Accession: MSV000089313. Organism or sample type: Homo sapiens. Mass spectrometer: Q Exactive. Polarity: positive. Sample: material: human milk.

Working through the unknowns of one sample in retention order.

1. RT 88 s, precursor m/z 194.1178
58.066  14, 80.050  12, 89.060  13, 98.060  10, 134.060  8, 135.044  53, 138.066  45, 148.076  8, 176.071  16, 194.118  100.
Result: The ion is C11H16NO2+. Confidence 1.00.
Structure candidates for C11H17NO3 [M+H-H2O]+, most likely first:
isoproterenol, CC(C)NCC(O)c1ccc(O)c(O)c1, p=20%
other, p=80%
Peaks:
194.118 precursor
148.076 C9H10NO+
135.044 C8H7O2+
134.060 C8H8NO+
98.060 C5H8NO+
80.050 C5H6N+
58.066 C3H8N+

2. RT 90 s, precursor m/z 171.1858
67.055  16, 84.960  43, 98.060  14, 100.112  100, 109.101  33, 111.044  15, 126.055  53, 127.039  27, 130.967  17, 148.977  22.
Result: Ion C10H23N2+, likely [M+H]+ of C10H22N2; structure open. Much of the strong signal is not assigned to this ion.

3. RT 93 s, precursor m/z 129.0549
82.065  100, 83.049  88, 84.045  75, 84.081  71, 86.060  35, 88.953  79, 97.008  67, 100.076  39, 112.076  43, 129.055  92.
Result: Neutral losses: CH2O2 to 83.049. By mass alone: 84.045 C4H6NO+, 83.049 C5H7O+.

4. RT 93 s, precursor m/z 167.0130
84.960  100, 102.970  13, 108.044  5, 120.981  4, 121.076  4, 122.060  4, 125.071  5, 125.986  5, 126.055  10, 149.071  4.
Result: Likely calcium adduct ion: CaC5H7N2O2+. Confidence 0.65.

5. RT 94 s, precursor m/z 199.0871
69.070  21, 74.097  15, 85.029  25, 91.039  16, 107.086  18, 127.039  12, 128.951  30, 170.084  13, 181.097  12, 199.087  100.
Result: By mass alone: 107.086 C8H11+, 69.070 C5H9+.

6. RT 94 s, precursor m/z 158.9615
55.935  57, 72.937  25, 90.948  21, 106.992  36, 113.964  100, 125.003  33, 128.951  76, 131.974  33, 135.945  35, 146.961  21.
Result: Reads as inorganic or metal-containing ion. Confidence 0.80.

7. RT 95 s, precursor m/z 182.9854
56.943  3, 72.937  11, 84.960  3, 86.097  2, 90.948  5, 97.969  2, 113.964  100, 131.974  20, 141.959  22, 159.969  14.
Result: Reads as inorganic or metal-containing ion. Confidence 0.80.

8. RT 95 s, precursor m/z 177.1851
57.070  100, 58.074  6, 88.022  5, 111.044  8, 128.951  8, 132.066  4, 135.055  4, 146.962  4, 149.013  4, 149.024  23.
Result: Tentative composition C10H25O2+. Confidence 0.71.
Structure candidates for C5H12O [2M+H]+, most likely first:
Methyl tert-butyl ether, COC(C)(C)C, p=30%
other, p=70%
Peaks:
57.070 C4H9+

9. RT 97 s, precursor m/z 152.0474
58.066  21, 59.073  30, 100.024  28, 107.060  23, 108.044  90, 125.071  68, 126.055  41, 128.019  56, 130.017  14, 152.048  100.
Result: By mass alone: 108.044 C6H6NO+.

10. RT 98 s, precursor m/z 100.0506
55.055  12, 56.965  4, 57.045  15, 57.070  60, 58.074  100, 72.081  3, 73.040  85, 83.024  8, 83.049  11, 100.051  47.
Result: Ion C3H6N3O+, likely [M+H]+ of C3H5N3O; structure open. Much of the strong signal is not assigned to this ion.

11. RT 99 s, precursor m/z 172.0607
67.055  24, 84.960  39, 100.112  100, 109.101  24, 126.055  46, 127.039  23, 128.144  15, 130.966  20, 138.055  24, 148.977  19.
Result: The ion is C7H10NO4+. A better scan would help confirm this. Much of the strong signal is not assigned to this ion.

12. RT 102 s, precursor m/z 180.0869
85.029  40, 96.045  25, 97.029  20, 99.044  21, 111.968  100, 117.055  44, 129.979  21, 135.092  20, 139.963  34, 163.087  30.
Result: Tentative composition C6H14NO5+. Much of the strong signal is not assigned to this ion.

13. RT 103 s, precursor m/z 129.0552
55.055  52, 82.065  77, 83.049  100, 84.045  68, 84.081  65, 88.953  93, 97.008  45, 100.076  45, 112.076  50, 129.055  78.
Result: Neutral losses: CH2O2 to 83.049, C2H2O3 to 55.055. By mass alone: 84.045 C4H6NO+, 83.049 C5H7O+.

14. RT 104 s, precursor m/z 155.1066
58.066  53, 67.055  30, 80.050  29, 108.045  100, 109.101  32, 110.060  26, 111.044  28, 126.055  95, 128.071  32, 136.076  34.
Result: Ion C9H15O2+, likely [M+H]+ of C9H14O2; structure open. Much of the strong signal is not assigned to this ion.

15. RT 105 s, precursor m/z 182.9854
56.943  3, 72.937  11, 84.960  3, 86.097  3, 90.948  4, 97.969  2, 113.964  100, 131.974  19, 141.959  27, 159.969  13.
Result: Reads as inorganic or metal-containing ion. Confidence 0.80.
